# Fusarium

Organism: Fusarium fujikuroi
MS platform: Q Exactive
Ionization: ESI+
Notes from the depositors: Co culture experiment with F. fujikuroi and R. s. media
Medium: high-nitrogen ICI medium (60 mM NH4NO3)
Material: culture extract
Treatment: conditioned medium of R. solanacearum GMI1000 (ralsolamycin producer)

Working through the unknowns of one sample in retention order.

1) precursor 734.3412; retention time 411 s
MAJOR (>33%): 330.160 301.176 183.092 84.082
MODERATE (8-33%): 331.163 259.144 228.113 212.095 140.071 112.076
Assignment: Low-mass fragments fit 140.071 C7H10NO2+, 112.076 C6H10NO+, 84.082 C5H10N+.

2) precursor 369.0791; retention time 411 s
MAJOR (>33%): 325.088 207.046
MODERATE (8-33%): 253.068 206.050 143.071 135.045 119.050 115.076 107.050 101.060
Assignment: Low-mass fragments fit 115.076 C6H11O2+, 107.050 C7H7O+, 101.060 C5H9O2+.

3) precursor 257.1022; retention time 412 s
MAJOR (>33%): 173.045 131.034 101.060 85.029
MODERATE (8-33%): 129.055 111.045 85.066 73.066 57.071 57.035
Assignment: Neutral losses: C6H10O4 to 111.045. Candidate ion formulas, none certain: C12H17O6+ 0.57. The first would be C12H16O6 as [M+H]+. Assuming C12H17O6+: fragments: 173.045 C7H9O5+, 131.034 C5H7O4+, 129.055 C6H9O3+, 111.045 C6H7O2+, 101.060 C5H9O2+, 85.066 C5H9O+, 85.029 C4H5O2+, 73.066 C4H9O+, 57.071 C4H9+, 57.035 C3H5O+.

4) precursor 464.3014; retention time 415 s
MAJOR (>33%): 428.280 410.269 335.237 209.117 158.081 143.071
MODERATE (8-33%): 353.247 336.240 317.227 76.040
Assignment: Likely formula C26H41NO6 ([M+H]+, ion C26H42NO6+). Likely class: Steroids and steroid derivatives. (p = 0.87).
Peaks: 76.040 = C2H6NO2+ | 158.081 = C7H12NO3+ | 209.117 = C12H17O3+ | 317.227 = C24H29+ | 335.237 = C24H31O+ | 353.247 = C24H33O2+ | 410.269 = C26H36NO3+ (loss of 3 H2O) | 428.280 = C26H38NO4+ (loss of 2 H2O)
Chance of each structure for C26H41NO6 [M+H]+: 7-oxo-glycodeoxycholate, CC(CCC(=O)NCC(=O)O)C1CCC2C3C(=O)CC4CC(O)CCC4(C)C3CC(O)C12C: 49% | other: 51%

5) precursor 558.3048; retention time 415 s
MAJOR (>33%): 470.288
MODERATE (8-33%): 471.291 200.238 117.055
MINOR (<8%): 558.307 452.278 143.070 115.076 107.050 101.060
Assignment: Low-mass fragments fit 117.055 C5H9O3+, 115.076 C6H11O2+, 107.050 C7H7O+.

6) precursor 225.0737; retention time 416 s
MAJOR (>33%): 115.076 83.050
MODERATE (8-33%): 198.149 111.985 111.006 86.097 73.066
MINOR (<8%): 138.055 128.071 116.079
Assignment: Low-mass fragments fit 115.076 C6H11O2+, 83.050 C5H7O+.

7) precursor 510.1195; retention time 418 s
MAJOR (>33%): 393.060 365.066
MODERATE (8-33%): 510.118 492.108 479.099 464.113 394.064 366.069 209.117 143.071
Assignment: Tentative composition C25H19F3N5O2S+. (p = 0.58).
Peaks: 464.113 = C24H18F2N4O2S+• | 510.118 = C25H19F3N5O2S+ (precursor)
Chance of each structure for C25H18F3N5O2S [M+H]+: C#Cc1cccc(NC(=O)c2sc(-c3cnc(Nc4ccc(OC)cc4)nc3C(F)(F)F)nc2C)c1: 20% | other: 80%

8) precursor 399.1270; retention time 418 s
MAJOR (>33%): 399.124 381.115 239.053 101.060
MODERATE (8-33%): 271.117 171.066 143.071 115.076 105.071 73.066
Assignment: Low-mass fragments fit 115.076 C6H11O2+, 105.071 C8H9+, 101.060 C5H9O2+.

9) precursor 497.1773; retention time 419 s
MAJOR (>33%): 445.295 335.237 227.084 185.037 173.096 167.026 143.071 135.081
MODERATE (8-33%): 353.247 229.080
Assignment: Low-mass fragments fit 135.081 C9H11O+.

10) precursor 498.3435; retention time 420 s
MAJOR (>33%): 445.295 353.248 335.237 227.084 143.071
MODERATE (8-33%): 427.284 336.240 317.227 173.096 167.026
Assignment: Likely formula C27H44O7 ([M+NH4]+, ion C27H48NO7+). Likely class: Steroids and steroid derivatives. (p = 0.89).
Peaks: 173.096 = C12H13O+ | 335.237 = C24H31O+ | 353.248 = C24H33O2+ | 427.284 = C27H39O4+ (loss of H9NO3) | 445.295 = C27H41O5+ (loss of 2 H2O + NH3)
Chance of each structure for C27H44O7 [M+NH4]+: CC(CCC(=O)OCC(O)CO)C1CCC2C3C(=O)CC4CC(O)CCC4(C)C3CC(O)C12C (in silico): 20% | other: 80%

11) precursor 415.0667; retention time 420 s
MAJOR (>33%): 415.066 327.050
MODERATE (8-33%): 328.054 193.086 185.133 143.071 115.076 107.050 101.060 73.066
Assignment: Low-mass fragments fit 115.076 C6H11O2+, 107.050 C7H7O+, 101.060 C5H9O2+. Candidate ion formulas, none certain: C12H21N2O10P2+ 0.49.

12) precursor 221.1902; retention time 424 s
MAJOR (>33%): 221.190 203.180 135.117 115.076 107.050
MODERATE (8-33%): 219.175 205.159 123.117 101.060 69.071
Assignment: Likely formula C15H24O ([M+H]+, ion C15H25O+). (p = 0.98).
Peaks: 69.071 = C5H9+ | 107.050 = C7H7O+ | 123.117 = C9H15+ (loss of C6H10O) | 135.117 = C10H15+ (loss of C5H10O) | 203.180 = C15H23+ (loss of H2O) | 205.159 = C14H21O+ (loss of CH4) | 221.190 = C15H25O+ (precursor)

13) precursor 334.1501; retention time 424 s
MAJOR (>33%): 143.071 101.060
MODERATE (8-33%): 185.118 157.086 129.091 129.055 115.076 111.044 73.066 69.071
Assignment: Candidate ion formulas, none certain: C14H24NO8+ 0.52; C15H28NO3S2+ 0.22. The first would be C14H20O8 as [M+NH4]+. Assuming C14H24NO8+: peaks explained: 185.118 C10H17O3+, 157.086 C8H13O3+, 129.091 C7H13O2+, 129.055 C6H9O3+, 115.076 C6H11O2+, 111.044 C6H7O2+, 101.060 C5H9O2+, 73.066 C4H9O+, 69.071 C5H9+.

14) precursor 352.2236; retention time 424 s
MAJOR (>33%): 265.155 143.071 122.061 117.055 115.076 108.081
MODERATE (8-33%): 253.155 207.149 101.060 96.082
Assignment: Low-mass fragments fit 122.061 C7H8NO+, 117.055 C5H9O3+, 115.076 C6H11O2+, 108.081 C7H10N+, 101.060 C5H9O2+, 96.082 C6H10N+. Candidate ion formulas, none certain: C18H30N3O4+ 0.14.

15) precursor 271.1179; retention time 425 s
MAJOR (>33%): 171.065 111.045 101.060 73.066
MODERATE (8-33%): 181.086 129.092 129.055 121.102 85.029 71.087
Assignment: Candidate ion formulas, none certain: C13H19O6+ 0.87. The first would be C13H18O6 as [M+H]+. Assuming C13H19O6+: assigned ions: 181.086 C10H13O3+, 171.065 C8H11O4+, 129.092 C7H13O2+, 129.055 C6H9O3+, 121.102 C9H13+, 111.045 C6H7O2+, 101.060 C5H9O2+, 85.029 C4H5O2+, 73.066 C4H9O+, 71.087 C5H11+.

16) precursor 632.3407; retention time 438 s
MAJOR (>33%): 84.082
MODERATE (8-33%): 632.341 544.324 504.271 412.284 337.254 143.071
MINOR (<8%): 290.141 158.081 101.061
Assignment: Low-mass fragments fit 84.082 C5H10N+.

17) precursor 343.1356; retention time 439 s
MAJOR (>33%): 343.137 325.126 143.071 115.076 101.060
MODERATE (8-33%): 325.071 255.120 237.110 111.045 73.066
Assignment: Neutral losses: H2O to 325.126. Low-mass fragments fit 115.076 C6H11O2+, 111.045 C6H7O2+, 101.060 C5H9O2+.

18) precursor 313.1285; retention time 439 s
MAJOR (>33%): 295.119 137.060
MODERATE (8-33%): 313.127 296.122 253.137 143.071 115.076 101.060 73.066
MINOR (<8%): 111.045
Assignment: Neutral losses: H2O to 295.119. Candidate ion formulas, none certain: C15H21O7+ 0.86; C16H17N4O3+ 0.13. The first would be C15H20O7 as [M+H]+. Assuming C15H21O7+: peaks explained: 295.119 C15H19O6+, 137.060 C8H9O2+, 115.076 C6H11O2+, 111.045 C6H7O2+, 101.060 C5H9O2+, 73.066 C4H9O+.

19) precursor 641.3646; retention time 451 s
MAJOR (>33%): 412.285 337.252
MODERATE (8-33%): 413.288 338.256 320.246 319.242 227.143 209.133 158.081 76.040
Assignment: Candidate ion formulas, none certain: C32H53N2O11+ 0.08.

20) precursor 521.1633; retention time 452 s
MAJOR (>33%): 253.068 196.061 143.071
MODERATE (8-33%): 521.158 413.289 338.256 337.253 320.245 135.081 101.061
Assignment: Tentative composition C23H30NaO12+. (p = 0.69).
Peaks: 101.061 = C5H9O2+ | 135.081 = C9H11O+ | 253.068 = C10H14NaO6+

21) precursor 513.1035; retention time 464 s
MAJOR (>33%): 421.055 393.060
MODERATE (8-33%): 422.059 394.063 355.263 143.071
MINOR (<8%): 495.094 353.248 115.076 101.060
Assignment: Low-mass fragments fit 115.076 C6H11O2+, 101.060 C5H9O2+.

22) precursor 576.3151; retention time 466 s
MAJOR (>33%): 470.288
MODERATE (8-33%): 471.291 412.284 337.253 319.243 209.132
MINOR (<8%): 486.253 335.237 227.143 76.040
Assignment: Tentative composition C29H47NNaO9+. Another ion of the same compound would help confirm this. (p = 0.72).
Peaks: 76.040 = C2H6NO2+ | 227.143 = C16H19O+ | 335.237 = C22H32NaO+ | 470.288 = C26H41NNaO5+

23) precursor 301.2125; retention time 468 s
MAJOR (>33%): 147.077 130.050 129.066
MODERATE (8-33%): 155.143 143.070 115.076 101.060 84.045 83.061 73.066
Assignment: Tentatively Gln-C10:0, CCCCCCCCCC(=O)NC(CCC(N)=O)C(=O)O (C15H28N2O4, [M+H]+). Likely class: Carboxylic acids and derivatives. (p = 0.61).
Peaks: 73.066 = C4H9O+ | 83.061 = C4H7N2+ | 84.045 = C4H6NO+ | 101.060 = C5H9O2+ | 115.076 = C6H11O2+ | 129.066 = C5H9N2O2+ | 130.050 = C5H8NO3+ | 147.077 = C5H11N2O3+ | 155.143 = C10H19O+
Chance of each structure for C15H28N2O4 [M+H]+: Gln-C10:0, CCCCCCCCCC(=O)NC(CCC(N)=O)C(=O)O: 61% | 2-amino-5-(decanoylamino)-5-oxopentanoic acid, CCCCCCCCCC(=O)NC(=O)CCC(N)C(=O)O: 4% | other: 35%

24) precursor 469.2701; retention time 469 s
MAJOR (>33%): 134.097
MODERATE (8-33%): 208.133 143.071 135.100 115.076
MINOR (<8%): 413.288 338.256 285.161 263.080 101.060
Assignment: Low-mass fragments fit 134.097 C9H12N+, 115.076 C6H11O2+.

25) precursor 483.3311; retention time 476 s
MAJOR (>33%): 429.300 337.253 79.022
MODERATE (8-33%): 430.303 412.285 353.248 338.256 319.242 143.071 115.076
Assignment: Likely formula C27H46O7 ([M+H]+, ion C27H47O7+). Likely class: Steroids and steroid derivatives. (p = 0.97).
Peaks: 115.076 = C6H11O2+ | 319.242 = C24H31+ | 337.253 = C24H33O+ | 353.248 = C24H33O2+ | 429.300 = C27H41O4+ (loss of 3 H2O)

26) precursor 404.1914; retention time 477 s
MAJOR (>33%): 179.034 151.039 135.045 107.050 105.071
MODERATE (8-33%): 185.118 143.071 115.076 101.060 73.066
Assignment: Tentative composition C18H30NO9+. (p = 0.60).
Peaks: 73.066 = C4H9O+ | 101.060 = C5H9O2+ | 105.071 = C8H9+ | 107.050 = C7H7O+ | 115.076 = C6H11O2+ | 135.045 = C8H7O2+ | 151.039 = C8H7O3+ | 179.034 = C9H7O4+ | 185.118 = C10H17O3+

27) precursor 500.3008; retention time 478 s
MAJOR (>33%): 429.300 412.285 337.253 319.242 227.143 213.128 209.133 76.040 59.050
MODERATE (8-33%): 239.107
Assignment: Low-mass fragments fit 76.040 C2H6NO2+.

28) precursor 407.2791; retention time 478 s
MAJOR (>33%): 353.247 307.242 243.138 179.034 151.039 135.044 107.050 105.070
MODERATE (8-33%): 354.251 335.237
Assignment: [M+H]+ of C24H38O5; a weak lead is 3-alpha-7-beta-12-keto, CC(CCC(=O)O)C1CCC2C3C(O)CC4CC(O)CCC4(C)C3CC(=O)C12C or something close to it. Likely class: Steroids and steroid derivatives. (p = 0.69).
Peaks: 105.070 = C8H9+ | 107.050 = C7H7O+ | 135.044 = C8H7O2+ | 151.039 = C8H7O3+ | 179.034 = C9H7O4+ | 307.242 = C23H31+ | 335.237 = C24H31O+ (loss of H8O4) | 353.247 = C24H33O2+ (loss of 3 H2O)
Chance of each structure for C24H38O5 [M+H]+: 3-alpha-7-beta-12-keto, CC(CCC(=O)O)C1CCC2C3C(O)CC4CC(O)CCC4(C)C3CC(=O)C12C: 24% | other: 76%

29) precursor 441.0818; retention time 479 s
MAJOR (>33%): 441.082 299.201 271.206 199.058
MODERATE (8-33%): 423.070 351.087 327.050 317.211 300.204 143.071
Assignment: No confident match or formula.

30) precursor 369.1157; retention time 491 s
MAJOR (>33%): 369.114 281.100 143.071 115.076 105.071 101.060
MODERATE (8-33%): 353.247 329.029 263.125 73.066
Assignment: Low-mass fragments fit 115.076 C6H11O2+, 105.071 C8H9+, 101.060 C5H9O2+. Candidate ion formulas, none certain: C15H22NaO9+ 0.25.

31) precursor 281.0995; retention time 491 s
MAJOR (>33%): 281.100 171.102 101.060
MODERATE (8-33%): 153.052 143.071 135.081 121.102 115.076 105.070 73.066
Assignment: Low-mass fragments fit 135.081 C9H11O+, 121.102 C9H13+, 115.076 C6H11O2+, 105.070 C8H9+, 101.060 C5H9O2+. Candidate ion formulas, none certain: C12H18NaO6+ 0.11.

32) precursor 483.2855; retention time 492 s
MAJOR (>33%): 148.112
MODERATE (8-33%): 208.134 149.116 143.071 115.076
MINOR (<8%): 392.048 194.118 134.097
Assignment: Low-mass fragments fit 148.112 C10H14N+, 115.076 C6H11O2+.

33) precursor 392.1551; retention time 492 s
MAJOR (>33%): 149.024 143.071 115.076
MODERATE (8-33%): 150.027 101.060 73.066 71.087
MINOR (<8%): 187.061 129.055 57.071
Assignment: Candidate ion formulas, none certain: C16H26NO10+ 0.84. The first would be C16H22O10 as [M+NH4]+. Assuming C16H26NO10+: assigned ions: 187.061 C8H11O5+, 149.024 C8H5O3+, 129.055 C6H9O3+, 115.076 C6H11O2+, 101.060 C5H9O2+, 73.066 C4H9O+, 71.087 C5H11+, 57.071 C4H9+.

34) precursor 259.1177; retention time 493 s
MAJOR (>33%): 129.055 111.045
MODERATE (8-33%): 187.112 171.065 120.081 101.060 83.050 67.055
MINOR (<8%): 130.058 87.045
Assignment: Candidate ion formulas, none certain: C12H19O6+ 0.72. The first would be C12H18O6 as [M+H]+. Assuming C12H19O6+: fragments: 171.065 C8H11O4+, 129.055 C6H9O3+, 111.045 C6H7O2+, 101.060 C5H9O2+, 87.045 C4H7O2+, 83.050 C5H7O+, 67.055 C5H7+.
